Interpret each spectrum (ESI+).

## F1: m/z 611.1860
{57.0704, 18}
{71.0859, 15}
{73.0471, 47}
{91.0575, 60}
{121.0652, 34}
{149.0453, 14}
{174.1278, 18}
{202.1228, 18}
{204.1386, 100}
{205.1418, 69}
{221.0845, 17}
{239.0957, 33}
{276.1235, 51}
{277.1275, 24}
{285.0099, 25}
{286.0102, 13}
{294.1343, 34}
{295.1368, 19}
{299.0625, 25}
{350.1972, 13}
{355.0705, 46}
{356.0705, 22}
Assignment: Low-mass fragments fit 174.1278 C12H16N+, 121.0652 C8H9O+, 71.0859 C5H11+, 57.0704 C4H9+. No formula scored well. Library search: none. Elutes at 448 s.

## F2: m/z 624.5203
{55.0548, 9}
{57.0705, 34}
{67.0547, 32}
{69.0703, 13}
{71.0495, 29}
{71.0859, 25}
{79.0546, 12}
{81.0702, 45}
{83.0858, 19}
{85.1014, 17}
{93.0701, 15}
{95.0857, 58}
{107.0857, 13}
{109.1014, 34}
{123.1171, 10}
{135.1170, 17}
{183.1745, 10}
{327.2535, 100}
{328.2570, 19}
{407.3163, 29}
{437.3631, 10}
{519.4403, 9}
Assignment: Tentative composition C37H70NO6+. Elutes at 368 s.
Assigned peaks: m/z 55.0548 C4H7+; m/z 57.0705 C4H9+; m/z 67.0547 C5H7+; m/z 69.0703 C5H9+; m/z 71.0495 C4H7O+; m/z 71.0859 C5H11+; m/z 79.0546 C6H7+; m/z 81.0702 C6H9+; m/z 83.0858 C6H11+; m/z 85.1014 C6H13+; m/z 93.0701 C7H9+; m/z 95.0857 C7H11+; m/z 107.0857 C8H11+; m/z 109.1014 C8H13+; m/z 123.1171 C9H15+; m/z 135.1170 C10H15+; m/z 183.1745 C12H23O+; m/z 327.2535 C19H35O4+; m/z 407.3163 C25H43O4+; m/z 437.3631 C27H49O4+; m/z 519.4403 C33H59O4+

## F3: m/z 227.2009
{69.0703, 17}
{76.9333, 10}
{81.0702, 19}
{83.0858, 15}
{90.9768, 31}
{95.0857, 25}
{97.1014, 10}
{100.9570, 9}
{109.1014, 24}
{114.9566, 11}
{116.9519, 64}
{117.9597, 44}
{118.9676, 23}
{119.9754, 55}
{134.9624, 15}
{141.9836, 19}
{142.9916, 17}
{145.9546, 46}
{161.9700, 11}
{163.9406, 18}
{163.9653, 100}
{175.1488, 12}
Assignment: C14H27O2+; most likely C14H26O2 as [M+H]+. No structure assigned. Much of the strong signal is not assigned to this ion. Elutes at 344 s.

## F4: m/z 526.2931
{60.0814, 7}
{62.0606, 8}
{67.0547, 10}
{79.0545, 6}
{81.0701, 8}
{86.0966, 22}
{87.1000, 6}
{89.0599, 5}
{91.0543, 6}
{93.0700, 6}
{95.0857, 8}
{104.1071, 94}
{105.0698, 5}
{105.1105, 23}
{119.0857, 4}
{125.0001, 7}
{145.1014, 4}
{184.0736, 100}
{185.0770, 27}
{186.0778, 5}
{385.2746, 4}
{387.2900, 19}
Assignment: Tentatively the lipid LPE 22:6 (C27H44NO7P, [M+H]+). (p = 0.51). Elutes at 295 s.
Assigned peaks: m/z 60.0814 C3H10N+; m/z 62.0606 C2H8NO+; m/z 67.0547 C5H7+; m/z 79.0545 C6H7+; m/z 81.0701 C6H9+; m/z 86.0966 C5H12N+; m/z 91.0543 C7H7+; m/z 93.0700 C7H9+; m/z 95.0857 C7H11+; m/z 104.1071 C5H14NO+; m/z 105.0698 C8H9+; m/z 119.0857 C9H11+; m/z 125.0001 C2H6O4P+; m/z 184.0736 C5H15NO4P+; m/z 385.2746 C25H37O3+; m/z 387.2900 C25H39O3+

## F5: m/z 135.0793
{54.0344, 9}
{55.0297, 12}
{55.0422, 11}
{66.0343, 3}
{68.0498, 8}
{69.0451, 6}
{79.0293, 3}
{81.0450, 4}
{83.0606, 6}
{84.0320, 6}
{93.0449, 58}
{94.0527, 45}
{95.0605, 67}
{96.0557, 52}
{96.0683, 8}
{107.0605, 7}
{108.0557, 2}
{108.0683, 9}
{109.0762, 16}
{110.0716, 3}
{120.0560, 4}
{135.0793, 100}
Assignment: Neutral losses: HCN to 108.0683. Low-mass fragments fit 120.0560 C6H6N3+, 107.0605 C6H7N2+, 96.0557 C4H6N3+, 95.0605 C5H7N2+, 93.0449 C5H5N2+, 81.0450 C4H5N2+, 79.0293 C4H3N2+, 69.0451 C3H5N2+, 68.0498 C4H6N+. No formula scored well. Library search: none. Elutes at 455 s.

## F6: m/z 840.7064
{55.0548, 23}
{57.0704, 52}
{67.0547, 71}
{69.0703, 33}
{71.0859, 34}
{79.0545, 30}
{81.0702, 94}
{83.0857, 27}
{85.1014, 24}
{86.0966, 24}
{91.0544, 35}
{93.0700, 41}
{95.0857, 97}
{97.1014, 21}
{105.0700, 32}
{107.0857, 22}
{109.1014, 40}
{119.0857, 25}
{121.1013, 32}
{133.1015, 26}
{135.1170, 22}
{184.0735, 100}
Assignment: Low-mass fragments fit 135.1170 C10H15+, 133.1015 C10H13+, 121.1013 C9H13+, 119.0857 C9H11+, 109.1014 C8H13+, 107.0857 C8H11+, 105.0700 C8H9+, 97.1014 C7H13+, 95.0857 C7H11+, 93.0700 C7H9+, 91.0544 C7H7+, 86.0966 C5H12N+, 85.1014 C6H13+, 83.0857 C6H11+, 81.0702 C6H9+, 79.0545 C6H7+, 71.0859 C5H11+, 69.0703 C5H9+, 67.0547 C5H7+, 57.0704 C4H9+, 55.0548 C4H7+. No formula scored well. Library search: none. Elutes at 407 s.

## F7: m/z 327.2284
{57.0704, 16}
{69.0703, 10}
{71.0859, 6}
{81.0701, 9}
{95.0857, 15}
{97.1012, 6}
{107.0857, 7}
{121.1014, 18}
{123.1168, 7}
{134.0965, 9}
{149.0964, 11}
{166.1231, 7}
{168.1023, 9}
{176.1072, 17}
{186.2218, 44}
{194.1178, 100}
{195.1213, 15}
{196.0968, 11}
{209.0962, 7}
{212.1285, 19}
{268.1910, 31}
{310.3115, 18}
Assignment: Tentative formulas, best first: C17H31N2O4+, score 0.52. Under C17H31N2O4+: peaks explained: 268.1910 C15H26NO3+, 212.1285 C11H18NO3+, 196.0968 C10H14NO3+, 194.1178 C11H16NO2+, 186.2218 C12H28N+, 176.1072 C11H14NO+, 168.1023 C9H14NO2+, 166.1231 C10H16NO+, 149.0964 C10H13O+, 134.0965 C9H12N+, 123.1168 C9H15+, 121.1014 C9H13+, 107.0857 C8H11+, 97.1012 C7H13+, 95.0857 C7H11+, 81.0701 C6H9+, 71.0859 C5H11+, 69.0703 C5H9+, 57.0704 C4H9+. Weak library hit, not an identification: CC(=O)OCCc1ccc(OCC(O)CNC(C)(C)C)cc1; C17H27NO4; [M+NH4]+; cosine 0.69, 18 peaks. Elutes at 307 s.

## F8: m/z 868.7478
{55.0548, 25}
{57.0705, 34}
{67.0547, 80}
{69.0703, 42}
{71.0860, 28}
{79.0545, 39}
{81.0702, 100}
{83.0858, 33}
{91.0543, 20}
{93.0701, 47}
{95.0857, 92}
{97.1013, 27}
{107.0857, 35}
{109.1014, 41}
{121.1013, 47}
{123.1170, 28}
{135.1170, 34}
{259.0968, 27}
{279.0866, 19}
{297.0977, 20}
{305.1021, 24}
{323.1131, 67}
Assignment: Low-mass fragments fit 135.1170 C10H15+, 123.1170 C9H15+, 121.1013 C9H13+, 109.1014 C8H13+, 107.0857 C8H11+, 97.1013 C7H13+, 95.0857 C7H11+, 93.0701 C7H9+, 91.0543 C7H7+, 83.0858 C6H11+, 81.0702 C6H9+, 79.0545 C6H7+, 71.0860 C5H11+, 69.0703 C5H9+, 67.0547 C5H7+, 57.0705 C4H9+, 55.0548 C4H7+. No formula scored well. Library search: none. Elutes at 488 s.

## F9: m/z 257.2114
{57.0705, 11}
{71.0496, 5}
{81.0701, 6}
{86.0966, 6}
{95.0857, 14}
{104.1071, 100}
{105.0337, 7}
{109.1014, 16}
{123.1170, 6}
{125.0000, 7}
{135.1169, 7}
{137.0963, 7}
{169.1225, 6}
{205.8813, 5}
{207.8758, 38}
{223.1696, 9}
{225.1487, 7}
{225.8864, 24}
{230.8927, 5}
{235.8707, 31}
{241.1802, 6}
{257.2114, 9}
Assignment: Tentative composition C15H29O3+. The call may need more than this one scan. Much of the strong signal is not assigned to this ion. Elutes at 244 s.

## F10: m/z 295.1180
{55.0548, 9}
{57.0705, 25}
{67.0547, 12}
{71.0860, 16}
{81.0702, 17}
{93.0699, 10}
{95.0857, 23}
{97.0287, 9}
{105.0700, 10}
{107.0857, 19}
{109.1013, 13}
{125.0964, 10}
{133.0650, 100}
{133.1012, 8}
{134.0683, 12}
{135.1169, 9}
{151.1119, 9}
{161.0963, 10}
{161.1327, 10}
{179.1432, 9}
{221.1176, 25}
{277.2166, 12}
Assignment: C15H19O6+; most likely C15H18O6 as [M+H]+. No structure assigned. (p = 0.70). Elutes at 276 s.
Assigned peaks: m/z 55.0548 C4H7+; m/z 57.0705 C4H9+; m/z 67.0547 C5H7+; m/z 71.0860 C5H11+; m/z 81.0702 C6H9+; m/z 93.0699 C7H9+; m/z 95.0857 C7H11+; m/z 97.0287 C5H5O2+; m/z 105.0700 C8H9+; m/z 107.0857 C8H11+; m/z 109.1013 C8H13+; m/z 125.0964 C8H13O+; m/z 133.0650 C9H9O+; m/z 133.1012 C10H13+; m/z 135.1169 C10H15+; m/z 151.1119 C10H15O+; m/z 161.0963 C11H13O+; m/z 161.1327 C12H17+; m/z 179.1432 C12H19O+; m/z 221.1176 C13H17O3+ (loss of C2H2O3)

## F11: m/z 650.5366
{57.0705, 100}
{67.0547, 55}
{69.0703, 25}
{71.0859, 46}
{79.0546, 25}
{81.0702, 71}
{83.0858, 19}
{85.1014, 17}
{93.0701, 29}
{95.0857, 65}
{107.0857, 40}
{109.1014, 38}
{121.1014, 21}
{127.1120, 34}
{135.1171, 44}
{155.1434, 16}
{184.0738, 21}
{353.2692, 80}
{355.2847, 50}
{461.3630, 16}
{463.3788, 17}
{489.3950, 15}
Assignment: Tentative composition C37H73NNaO6+. Another ion of the same compound would help confirm this. (p = 0.83). Elutes at 360 s.
Assigned peaks: m/z 57.0705 C4H9+; m/z 67.0547 C5H7+; m/z 69.0703 C5H9+; m/z 71.0859 C5H11+; m/z 79.0546 C6H7+; m/z 81.0702 C6H9+; m/z 83.0858 C6H11+; m/z 85.1014 C6H13+; m/z 93.0701 C7H9+; m/z 95.0857 C7H11+; m/z 107.0857 C8H11+; m/z 109.1014 C8H13+; m/z 121.1014 C9H13+; m/z 127.1120 C8H15O+; m/z 135.1171 C10H15+; m/z 155.1434 C10H19O+; m/z 353.2692 C21H37O4+; m/z 355.2847 C21H39O4+

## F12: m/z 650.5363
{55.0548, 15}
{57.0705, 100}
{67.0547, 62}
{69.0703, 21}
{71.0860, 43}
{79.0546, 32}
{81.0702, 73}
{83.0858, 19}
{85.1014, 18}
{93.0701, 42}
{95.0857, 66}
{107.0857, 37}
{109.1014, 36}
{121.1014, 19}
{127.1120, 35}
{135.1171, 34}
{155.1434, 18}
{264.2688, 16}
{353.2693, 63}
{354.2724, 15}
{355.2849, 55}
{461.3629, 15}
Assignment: Tentative composition C37H73NNaO6+. Another ion of the same compound would help confirm this. (p = 0.82). Elutes at 392 s.
Assigned peaks: m/z 55.0548 C4H7+; m/z 57.0705 C4H9+; m/z 67.0547 C5H7+; m/z 69.0703 C5H9+; m/z 71.0860 C5H11+; m/z 79.0546 C6H7+; m/z 81.0702 C6H9+; m/z 83.0858 C6H11+; m/z 85.1014 C6H13+; m/z 93.0701 C7H9+; m/z 95.0857 C7H11+; m/z 107.0857 C8H11+; m/z 109.1014 C8H13+; m/z 121.1014 C9H13+; m/z 127.1120 C8H15O+; m/z 135.1171 C10H15+; m/z 155.1434 C10H19O+; m/z 264.2688 C18H34N+; m/z 353.2693 C21H37O4+; m/z 355.2849 C21H39O4+

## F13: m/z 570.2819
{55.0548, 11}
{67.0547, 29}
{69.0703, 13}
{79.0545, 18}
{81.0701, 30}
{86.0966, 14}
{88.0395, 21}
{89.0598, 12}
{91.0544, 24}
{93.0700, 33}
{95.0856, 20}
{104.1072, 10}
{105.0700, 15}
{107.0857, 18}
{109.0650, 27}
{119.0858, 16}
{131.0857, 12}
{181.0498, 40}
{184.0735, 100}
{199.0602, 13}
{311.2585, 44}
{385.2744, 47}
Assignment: Low-mass fragments fit 131.0857 C10H11+, 119.0858 C9H11+, 109.0650 C7H9O+, 107.0857 C8H11+, 105.0700 C8H9+, 104.1072 C5H14NO+, 95.0856 C7H11+, 93.0700 C7H9+, 91.0544 C7H7+, 89.0598 C4H9O2+, 88.0395 C3H6NO2+, 86.0966 C5H12N+, 81.0701 C6H9+, 79.0545 C6H7+, 69.0703 C5H9+, 67.0547 C5H7+, 55.0548 C4H7+. Tentative formulas, best first: C30H40N3O8+, score 0.34. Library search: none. Elutes at 300 s.

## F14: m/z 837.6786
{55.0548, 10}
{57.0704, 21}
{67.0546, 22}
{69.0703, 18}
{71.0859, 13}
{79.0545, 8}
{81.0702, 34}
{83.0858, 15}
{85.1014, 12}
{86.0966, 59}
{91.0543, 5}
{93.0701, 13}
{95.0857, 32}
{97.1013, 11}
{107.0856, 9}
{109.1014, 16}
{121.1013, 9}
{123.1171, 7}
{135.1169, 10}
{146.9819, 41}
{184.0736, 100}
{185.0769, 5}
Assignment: Low-mass fragments fit 135.1169 C10H15+, 123.1171 C9H15+, 121.1013 C9H13+, 109.1014 C8H13+, 107.0856 C8H11+, 97.1013 C7H13+, 95.0857 C7H11+, 93.0701 C7H9+, 91.0543 C7H7+, 86.0966 C5H12N+, 85.1014 C6H13+, 83.0858 C6H11+, 81.0702 C6H9+, 79.0545 C6H7+, 71.0859 C5H11+, 69.0703 C5H9+, 67.0546 C5H7+, 57.0704 C4H9+, 55.0548 C4H7+. No formula scored well. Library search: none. Elutes at 410 s.

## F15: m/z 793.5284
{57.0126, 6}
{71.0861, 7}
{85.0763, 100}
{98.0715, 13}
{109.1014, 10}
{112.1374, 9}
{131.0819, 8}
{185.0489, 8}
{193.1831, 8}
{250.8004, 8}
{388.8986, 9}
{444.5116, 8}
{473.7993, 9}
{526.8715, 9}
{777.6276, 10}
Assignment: Low-mass fragments fit 131.0819 C5H11N2O2+, 109.1014 C8H13+, 98.0715 C4H8N3+, 85.0763 C4H9N2+, 71.0861 C5H11+. No formula scored well. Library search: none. Elutes at 470 s.

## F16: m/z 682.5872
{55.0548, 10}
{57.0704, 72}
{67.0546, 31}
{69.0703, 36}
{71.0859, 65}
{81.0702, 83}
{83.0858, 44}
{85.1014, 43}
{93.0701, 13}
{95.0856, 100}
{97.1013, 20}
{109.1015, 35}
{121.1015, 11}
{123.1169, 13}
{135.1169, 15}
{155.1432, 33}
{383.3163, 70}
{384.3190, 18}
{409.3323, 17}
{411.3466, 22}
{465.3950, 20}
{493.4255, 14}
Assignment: Low-mass fragments fit 155.1432 C10H19O+, 135.1169 C10H15+, 123.1169 C9H15+, 121.1015 C9H13+, 109.1015 C8H13+, 97.1013 C7H13+, 95.0856 C7H11+, 93.0701 C7H9+, 85.1014 C6H13+, 83.0858 C6H11+, 81.0702 C6H9+, 71.0859 C5H11+, 69.0703 C5H9+, 67.0546 C5H7+, 57.0704 C4H9+, 55.0548 C4H7+. No formula scored well. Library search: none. Elutes at 478 s.

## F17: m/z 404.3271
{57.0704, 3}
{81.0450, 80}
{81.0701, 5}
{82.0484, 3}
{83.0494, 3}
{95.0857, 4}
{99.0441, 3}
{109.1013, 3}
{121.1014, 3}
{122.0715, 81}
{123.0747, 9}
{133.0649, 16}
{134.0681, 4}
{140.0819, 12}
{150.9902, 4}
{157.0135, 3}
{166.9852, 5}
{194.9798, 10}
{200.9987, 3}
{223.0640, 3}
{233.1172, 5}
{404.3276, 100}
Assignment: C24H42N3O2+; most likely C24H41N3O2 as [M+H]+. No structure assigned. (p = 0.85). Elutes at 327 s.
Ranked candidates for C24H41N3O2 [M+H]+: CCCCCCCCC=CCCCCCCCC(=O)OCc1cnc(C)nc1N (in silico) (0.18); other (0.82)
Assigned peaks: m/z 81.0450 C4H5N2+; m/z 81.0701 C6H9+; m/z 95.0857 C7H11+; m/z 122.0715 C6H8N3+; m/z 133.0649 C9H9O+; m/z 140.0819 C6H10N3O+; m/z 404.3276 C24H42N3O2+ (precursor)

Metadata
Source: Mus musculus
Acquired on: Q Exactive
Study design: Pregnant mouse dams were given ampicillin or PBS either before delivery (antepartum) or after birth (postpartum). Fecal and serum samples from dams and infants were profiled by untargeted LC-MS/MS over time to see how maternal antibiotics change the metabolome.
Method: C18 positive mode DDA Q Exactive
Dataset: Maternal Infant Mouse Antibiotics
Tags: antibiotics, milk
